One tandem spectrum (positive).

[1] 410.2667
88.9867, 54
96.0888, 61
98.9533, 50
98.9847, 518 = H4O4P+
99.1196, 66
105.0719, 55
112.9869, 58
116.9921, 50
123.1173, 48 = C9H15+
127.1466, 48
130.0552, 66
149.1252, 55
155.0106, 1000 = C3H8O5P+
163.0139, 57
239.2395, 125
339.2175, 117
358.2975, 52
393.2184, 51
Result: Best ion formula, uncertain: C19H41NO6P+. Retention 4.7 min.
Candidates, with the chance of each: CPA(16:0/0:0), CCCCCCCCCCCCCCCC(=O)OCC1COP(=O)(O)O1 as [M+NH4]+ 0.40; 2-amino-3-[hexadecoxy(hydroxy)phosphoryl]oxypropanoic acid, CCCCCCCCCCCCCCCCOP(=O)(O)OCC(N)C(=O)O as [M+H]+ 0.03; other 0.57

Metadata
Organism or sample type: Mus musculus
Acquired on: impact
Study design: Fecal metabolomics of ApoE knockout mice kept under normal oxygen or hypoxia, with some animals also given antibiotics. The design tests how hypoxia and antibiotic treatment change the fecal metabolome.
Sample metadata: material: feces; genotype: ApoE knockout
Study: ApoE-Knockout Mice Hypoxia Antibiotics
Tags: Fecal, Mouse, Hypoxia
